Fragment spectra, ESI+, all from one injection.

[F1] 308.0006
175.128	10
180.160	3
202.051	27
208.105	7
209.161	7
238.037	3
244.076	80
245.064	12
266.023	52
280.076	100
Reads as inorganic or metal-containing ion. A better scan would help confirm this. It comes off at 3344 s. Collision energy 35.

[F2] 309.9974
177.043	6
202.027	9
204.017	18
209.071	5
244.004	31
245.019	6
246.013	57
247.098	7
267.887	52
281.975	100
Reads as inorganic or metal-containing ion. A better scan would help confirm this. It comes off at 3344 s. Collision energy 35.

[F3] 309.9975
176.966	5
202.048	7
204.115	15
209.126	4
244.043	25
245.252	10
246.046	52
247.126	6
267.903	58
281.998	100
Reads as inorganic or metal-containing ion. A better scan would help confirm this. It comes off at 3345 s. Collision energy 35.

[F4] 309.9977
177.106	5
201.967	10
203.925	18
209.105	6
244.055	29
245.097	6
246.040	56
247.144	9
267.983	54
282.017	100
Reads as inorganic or metal-containing ion. A better scan would help confirm this. It comes off at 3341 s. Collision energy 35.

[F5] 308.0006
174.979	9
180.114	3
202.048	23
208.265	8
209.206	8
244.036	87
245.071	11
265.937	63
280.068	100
Reads as inorganic or metal-containing ion. A better scan would help confirm this. It comes off at 3345 s. Collision energy 35.

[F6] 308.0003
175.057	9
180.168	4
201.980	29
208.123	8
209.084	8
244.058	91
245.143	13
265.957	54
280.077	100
Reads as inorganic or metal-containing ion. A better scan would help confirm this. It comes off at 3342 s. Collision energy 35.

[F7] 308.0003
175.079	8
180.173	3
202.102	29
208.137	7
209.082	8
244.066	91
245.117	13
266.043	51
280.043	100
Reads as inorganic or metal-containing ion. A better scan would help confirm this. It comes off at 3347 s. Collision energy 35.

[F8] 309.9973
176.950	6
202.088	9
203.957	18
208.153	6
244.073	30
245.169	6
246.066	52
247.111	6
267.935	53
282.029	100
Reads as inorganic or metal-containing ion. A better scan would help confirm this. It comes off at 3342 s. Collision energy 35.

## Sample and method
Study organism: Brassica oleracea var. capitata
Acquired on: LTQ-FT (Thermo Fisher Scientific)
Run details: organism: Brassica oleracea var. capitata; cultivar: Hatukoi; tissue: leaf
Study: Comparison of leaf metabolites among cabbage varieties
